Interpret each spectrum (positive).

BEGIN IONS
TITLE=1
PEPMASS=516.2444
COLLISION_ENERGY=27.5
81.0707 435 C6H9+
85.0291 237 C4H5O2+
93.0705 519 C7H9+
95.0862 237 C7H11+
105.0704 283 C8H9+
107.0860 355 C8H11+
119.0859 308 C9H11+
121.1016 781 C9H13+
123.1172 315 C9H15+
135.1171 455 C10H15+
137.0599 249 C8H9O2+
145.1014 251 C11H13+
159.0807 198 C11H11O+
159.1170 205 C12H15+
173.0961 216 C12H13O+
187.1483 266 C14H19+
215.1433 999 C15H19O+
233.1537 887 C15H21O2+
END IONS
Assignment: Tentative composition C24H38NO11+.

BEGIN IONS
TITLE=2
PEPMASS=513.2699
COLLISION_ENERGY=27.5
67.0552 488 C5H7+
69.0344 498 C4H5O+
79.0550 500 C6H7+
81.0343 360 C5H5O+
81.0706 894 C6H9+
85.0292 312 C4H5O2+
91.0548 595 C7H7+
93.0704 503 C7H9+
95.0861 873 C7H11+
105.0702 642 C8H9+
119.0861 360 C9H11+
127.0392 370 C6H7O3+
137.0601 371 C8H9O2+
161.1325 471 C12H17+
165.0551 352 C9H9O3+
179.1431 391 C12H19O+
305.1743 433
323.1854 999 C18H27O5+ loss of C8H14O5
END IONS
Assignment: Tentative composition C26H41O10+.

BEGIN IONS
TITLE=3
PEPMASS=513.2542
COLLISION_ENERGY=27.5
55.0553 140 C4H7+
67.0551 208 C5H7+
69.0345 202 C4H5O+
81.0707 999 C6H9+
93.0704 134 C7H9+
95.0860 217 C7H11+
97.1016 124 C7H13+
109.0286 148 C6H5O2+
117.0342 115 C8H5O+
123.1172 861 C9H15+
127.0392 144 C6H7O3+
145.0285 409 C9H5O2+
151.1118 170 C10H15O+
169.1226 580 C10H17O2+
177.0549 883 C10H9O3+
187.1330 294 C10H19O3+
295.1550 149
331.1756 430 C16H27O7+ loss of C6H14O6
END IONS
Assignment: Likely formula C22H40O13 ([M+H]+, ion C22H41O13+).

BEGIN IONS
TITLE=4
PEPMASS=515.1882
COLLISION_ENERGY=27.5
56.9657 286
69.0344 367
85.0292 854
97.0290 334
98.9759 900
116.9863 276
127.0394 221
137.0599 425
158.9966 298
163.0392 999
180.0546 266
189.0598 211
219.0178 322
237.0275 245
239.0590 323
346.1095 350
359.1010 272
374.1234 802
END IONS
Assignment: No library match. No formula scored well. Fragments with one fitting formula: 127.0394 C6H7O3+, 97.0290 C5H5O2+.

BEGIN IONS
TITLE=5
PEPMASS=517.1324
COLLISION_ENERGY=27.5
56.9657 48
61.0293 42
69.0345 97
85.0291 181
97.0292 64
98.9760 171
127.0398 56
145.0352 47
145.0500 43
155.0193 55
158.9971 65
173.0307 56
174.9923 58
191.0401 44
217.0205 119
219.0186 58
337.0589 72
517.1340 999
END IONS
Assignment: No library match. No formula scored well. Fragments with one fitting formula: 145.0500 C6H9O4+, 97.0292 C5H5O2+, 85.0291 C4H5O2+.

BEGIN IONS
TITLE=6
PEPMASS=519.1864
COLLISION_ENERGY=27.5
85.0291 200 C4H5O2+
137.0598 999 C8H9O2+
161.0599 146 C10H9O2+
163.0754 112 C10H11O2+
165.0557 101 C9H9O3+
217.0863 107 C13H13O3+
219.0807 118 C16H11O+
247.0761 113 C17H11O2+
261.0910 165 C18H13O2+
277.0858 173 C18H13O3+
289.0855 222
307.0966 434 C19H15O4+
309.1116 128
321.1121 534 C20H17O4+ loss of C6H14O7
323.1281 141 C20H19O4+ loss of C6H12O7
327.1229 469 C19H19O5+ loss of C7H12O6
339.1228 436 C20H19O5+ loss of C6H12O6
357.1330 326 C20H21O6+ loss of C6H10O5
END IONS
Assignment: [M+H]+ of C26H30O11; a weak lead is COc1cc(C2Oc3c(OC)cc(C=CC=O)cc3C2COC2OC(CO)C(O)C(O)C2O)ccc1O or something close to it. Class: 2-arylbenzofuran flavonoids.
Ranked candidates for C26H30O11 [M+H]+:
- COc1cc(C2Oc3c(OC)cc(C=CC=O)cc3C2COC2OC(CO)C(O)C(O)C2O)ccc1O 20%
- other 80%

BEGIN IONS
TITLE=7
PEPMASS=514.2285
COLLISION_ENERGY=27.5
89.0391 51 C7H5+
117.0338 152 C8H5O+
145.0285 446 C9H5O2+
149.0599 53 C9H9O2+
177.0547 999 C10H9O3+
339.1073 72 C16H19O8+ loss of C8H17NO3
END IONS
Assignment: [M+NH4]+ of C24H32O11; a weak lead is COc1cc(C=CC(=O)OCC2OC(OCCC3(O)CCC(=O)CC3)C(O)C(O)C2O)ccc1O or something close to it. Class: Cinnamic acids and derivatives.
Ranked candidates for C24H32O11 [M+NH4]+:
- COc1cc(C=CC(=O)OCC2OC(OCCC3(O)CCC(=O)CC3)C(O)C(O)C2O)ccc1O 50%
- other 50%

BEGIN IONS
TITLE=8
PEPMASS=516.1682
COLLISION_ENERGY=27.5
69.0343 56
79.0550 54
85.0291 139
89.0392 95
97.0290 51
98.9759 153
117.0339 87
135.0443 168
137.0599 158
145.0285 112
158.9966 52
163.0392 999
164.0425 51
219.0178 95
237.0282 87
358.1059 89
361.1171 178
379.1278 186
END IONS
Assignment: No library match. No formula scored well. Fragments with one fitting formula: 97.0290 C5H5O2+, 89.0392 C7H5+, 85.0291 C4H5O2+.

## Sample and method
Organism listed for the study: Forsythia viridissima
Mass spectrometer: Q Exactive
Study: Reference metabolome of Forsythia viridissima, several tissues, redundant spectra removed
